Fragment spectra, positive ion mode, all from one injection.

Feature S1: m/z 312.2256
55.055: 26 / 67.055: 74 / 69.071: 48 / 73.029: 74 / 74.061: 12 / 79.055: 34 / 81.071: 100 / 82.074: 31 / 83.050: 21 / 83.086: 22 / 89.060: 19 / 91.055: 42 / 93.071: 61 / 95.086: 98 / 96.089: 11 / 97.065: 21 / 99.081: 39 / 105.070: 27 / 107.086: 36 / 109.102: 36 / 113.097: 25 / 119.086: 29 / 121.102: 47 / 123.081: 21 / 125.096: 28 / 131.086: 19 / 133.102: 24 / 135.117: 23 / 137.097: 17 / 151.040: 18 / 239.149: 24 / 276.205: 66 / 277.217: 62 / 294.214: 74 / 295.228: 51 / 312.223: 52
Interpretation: Mass differences fit 2 H2O to 276.205. Small ions: 113.097 C7H13O+, 109.102 C8H13+, 107.086 C8H11+, 105.070 C8H9+, 99.081 C6H11O+, 97.065 C6H9O+, 95.086 C7H11+, 93.071 C7H9+, 91.055 C7H7+, 89.060 C4H9O2+, 83.086 C6H11+, 83.050 C5H7O+, 81.071 C6H9+, 79.055 C6H7+, 74.061 C3H8NO+, 73.029 C3H5O2+, 69.071 C5H9+. Possible markers: 91.055 (benzyl or tropylium), 89.060 (polyethylene glycol unit). No confident formula. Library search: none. Retention time: 13.3 min.

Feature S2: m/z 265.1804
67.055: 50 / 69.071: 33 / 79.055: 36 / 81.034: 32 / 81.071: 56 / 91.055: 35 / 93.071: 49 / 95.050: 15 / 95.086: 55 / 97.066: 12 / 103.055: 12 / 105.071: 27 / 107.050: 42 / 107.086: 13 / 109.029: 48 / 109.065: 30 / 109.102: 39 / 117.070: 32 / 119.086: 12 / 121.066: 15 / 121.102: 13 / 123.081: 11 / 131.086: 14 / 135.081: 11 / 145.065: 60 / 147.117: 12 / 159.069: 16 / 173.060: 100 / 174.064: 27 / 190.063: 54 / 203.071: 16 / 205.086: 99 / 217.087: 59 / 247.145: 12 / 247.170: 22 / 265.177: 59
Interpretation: Mass differences fit H2O to 247.170. Small ions: 135.081 C9H11O+, 131.086 C10H11+, 123.081 C8H11O+, 121.102 C9H13+, 121.066 C8H9O+, 119.086 C9H11+, 117.070 C9H9+, 109.102 C8H13+, 109.065 C7H9O+, 109.029 C6H5O2+, 107.086 C8H11+, 107.050 C7H7O+, 105.071 C8H9+, 103.055 C8H7+, 95.086 C7H11+, 95.050 C6H7O+, 93.071 C7H9+, 91.055 C7H7+, 81.071 C6H9+, 81.034 C5H5O+, 79.055 C6H7+, 69.071 C5H9+. Possible markers: 91.055 (benzyl or tropylium). No confident formula. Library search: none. Retention time: 13.3 min.

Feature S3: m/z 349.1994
67.055: 7 "C5H7+" / 69.071: 4 "C5H9+" / 71.050: 3 "C4H7O+" / 79.055: 8 "C6H7+" / 81.071: 16 "C6H9+" / 83.086: 6 "C6H11+" / 85.029: 2 "C4H5O2+" / 85.066: 8 "C5H9O+" / 88.076: 2 / 91.055: 3 "C7H7+" / 93.071: 10 "C7H9+" / 95.086: 11 "C7H11+" / 97.066: 2 "C6H9O+" / 99.081: 2 "C6H11O+" / 105.071: 4 "C8H9+" / 107.086: 8 "C8H11+" / 108.045: 3 / 109.102: 3 "C8H13+" / 119.086: 3 "C9H11+" / 121.102: 7 "C9H13+" / 133.101: 2 "C10H13+" / 135.117: 3 "C10H15+" / 147.118: 6 "C11H15+" / 159.117: 2 "C12H15+" / 200.202: 15 / 237.187: 2 / 251.202: 4 "C16H27O2+ (C2H3NaO3 lost)" / 253.181: 2 "C15H25O3+ (C3H5NaO2 lost)" / 255.198: 3 / 277.218: 9 / 295.228: 15 / 296.231: 2 / 313.238: 3 / 331.189: 7 "C18H28NaO4+ (H2O lost)" / 332.225: 3 / 349.200: 100 "C18H30NaO5+ precursor"
Interpretation: C18H30NaO5+; most likely C18H30O5 as [M+Na]+. No structure assigned. A better scan would help confirm this. Confidence 0.89. Retention time: 13.4 min.

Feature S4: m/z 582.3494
81.071: 22 "C6H9+" / 85.029: 14 "C4H5O2+" / 85.121: 11 / 95.086: 14 "C7H11+" / 107.050: 13 "C7H7O+" / 121.066: 11 "C8H9O+" / 121.101: 11 "C9H13+" / 127.039: 19 "C6H7O3+" / 131.050: 15 "C9H7O+" / 137.060: 100 "C8H9O2+" / 149.133: 15 "C11H17+" / 151.040: 22 "C8H7O3+" / 167.071: 93 "C9H11O3+" / 177.055: 20 "C10H9O3+" / 181.051: 26 "C9H9O4+" / 205.196: 20 "C15H25+" / 221.082: 19 "C12H13O4+" / 235.112: 12 "C17H15O+" / 245.065: 20 / 295.128: 13 / 304.193: 12 / 308.723: 11 / 328.956: 12 / 361.235: 19 / 387.146: 13 / 494.261: 13 "C22H40NO11+ (C5H12O lost)"
Interpretation: C27H52NO12+; most likely C27H48O12 as [M+NH4]+. No structure assigned. A better scan would help confirm this. Confidence 0.84. Retention time: 13.4 min.

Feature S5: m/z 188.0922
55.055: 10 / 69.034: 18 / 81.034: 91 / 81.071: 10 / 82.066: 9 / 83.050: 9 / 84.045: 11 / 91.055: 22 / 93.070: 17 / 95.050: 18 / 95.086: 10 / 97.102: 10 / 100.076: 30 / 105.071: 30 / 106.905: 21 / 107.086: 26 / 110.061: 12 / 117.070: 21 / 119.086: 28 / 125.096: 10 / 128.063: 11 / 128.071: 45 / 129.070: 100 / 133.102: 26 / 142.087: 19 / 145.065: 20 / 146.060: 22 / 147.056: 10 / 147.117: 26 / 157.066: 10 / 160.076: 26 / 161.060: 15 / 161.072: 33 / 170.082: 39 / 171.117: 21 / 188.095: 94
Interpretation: Mass differences fit H2O to 170.082, CH2O2 to 142.087, C2H4O2 to 128.071. Small ions: 170.082 C8H12NO3+, 142.087 C7H12NO2+, 128.071 C6H10NO2+, 125.096 C8H13O+, 119.086 C9H11+, 110.061 C6H8NO+, 100.076 C5H10NO+, 95.050 C6H7O+, 84.045 C4H6NO+, 83.050 C5H7O+, 82.066 C5H8N+, 81.071 C6H9+, 81.034 C5H5O+. No confident formula. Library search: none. Retention time: 13.4 min.

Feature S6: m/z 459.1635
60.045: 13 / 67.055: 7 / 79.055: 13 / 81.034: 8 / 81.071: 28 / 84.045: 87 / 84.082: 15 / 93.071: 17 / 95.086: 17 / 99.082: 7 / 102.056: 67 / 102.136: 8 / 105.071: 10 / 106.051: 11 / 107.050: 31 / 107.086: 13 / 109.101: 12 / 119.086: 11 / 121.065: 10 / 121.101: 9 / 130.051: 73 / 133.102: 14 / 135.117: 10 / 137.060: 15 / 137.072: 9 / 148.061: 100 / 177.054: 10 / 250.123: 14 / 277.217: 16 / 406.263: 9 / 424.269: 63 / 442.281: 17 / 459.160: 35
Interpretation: Small ions: 148.061 C5H10NO4+, 133.102 C10H13+, 130.051 C5H8NO3+, 121.101 C9H13+, 121.065 C8H9O+, 119.086 C9H11+, 107.086 C8H11+, 107.050 C7H7O+, 106.051 C3H8NO3+, 105.071 C8H9+, 102.056 C4H8NO2+, 95.086 C7H11+, 93.071 C7H9+, 84.082 C5H10N+, 84.045 C4H6NO+, 81.071 C6H9+, 81.034 C5H5O+, 79.055 C6H7+, 67.055 C5H7+. Possible markers: 84.082 (lysine or pipecolate immonium), 84.045 (glutamate or glutamine fragment). No confident formula. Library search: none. Retention time: 13.4 min.

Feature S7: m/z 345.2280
57.034: 11 "C3H5O+" / 60.045: 32 / 67.055: 25 "C5H7+" / 69.034: 18 "C4H5O+" / 69.071: 23 "C5H9+" / 71.050: 12 "C4H7O+" / 79.055: 28 "C6H7+" / 81.071: 35 "C6H9+" / 83.086: 15 "C6H11+" / 91.055: 16 "C7H7+" / 93.071: 27 "C7H9+" / 95.050: 12 "C6H7O+" / 95.086: 27 "C7H11+" / 97.066: 11 "C6H9O+" / 97.102: 19 "C7H13+" / 105.071: 17 "C8H9+" / 106.051: 36 / 107.050: 57 "C7H7O+" / 107.086: 27 "C8H11+" / 109.065: 46 "C7H9O+" / 109.102: 12 "C8H13+" / 119.086: 14 "C9H11+" / 121.102: 22 "C9H13+" / 123.081: 35 "C8H11O+" / 125.097: 11 "C8H13O+" / 131.086: 15 "C10H11+" / 139.112: 14 "C9H15O+" / 145.102: 11 "C11H13+" / 177.055: 19 "C10H9O3+" / 178.059: 21 / 256.107: 13 / 273.186: 49 "C18H25O2+ (H8O4 lost)" / 291.196: 100 "C18H27O3+ (3 H2O lost)" / 292.199: 20 / 309.207: 62 / 310.210: 14
Interpretation: C18H33O6+; most likely C18H32O6 as [M+H]+. No structure assigned. Confidence 0.76. Retention time: 13.4 min.

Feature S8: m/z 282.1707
57.071: 8 "C4H9+" / 67.055: 19 "C5H7+" / 69.071: 16 "C5H9+" / 71.050: 6 "C4H7O+" / 79.055: 24 "C6H7+" / 81.034: 13 "C5H5O+" / 81.071: 28 "C6H9+" / 83.086: 14 "C6H11+" / 85.066: 12 "C5H9O+" / 89.061: 95 / 91.055: 12 "C7H7+" / 93.070: 22 "C7H9+" / 95.050: 6 "C6H7O+" / 95.086: 25 "C7H11+" / 97.065: 7 "C6H9O+" / 99.081: 8 "C6H11O+" / 105.070: 7 "C8H9+" / 107.086: 16 "C8H11+" / 109.065: 8 "C7H9O+" / 109.102: 13 "C8H13+" / 114.962: 100 / 119.086: 8 "C9H11+" / 121.029: 8 "C7H5O2+" / 121.102: 8 "C9H13+" / 125.096: 16 "C8H13O+" / 131.086: 7 "C10H11+" / 133.086: 34 / 135.081: 6 "C9H11O+" / 145.101: 12 "C11H13+" / 159.117: 12 "C12H15+" / 171.024: 25 / 175.113: 7 "C12H15O+" / 247.170: 18 / 264.161: 37 "C15H22NO3+ (H2O lost)" / 265.184: 25 / 282.173: 28 "C15H24NO4+ precursor"
Interpretation: Composition C15H24NO4+; not identified further. Confidence 1.00. Retention time: 13.4 min.

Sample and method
Organism or sample type: Cyrtopodium glutiniferum
MS platform: Q Exactive Plus
Preparation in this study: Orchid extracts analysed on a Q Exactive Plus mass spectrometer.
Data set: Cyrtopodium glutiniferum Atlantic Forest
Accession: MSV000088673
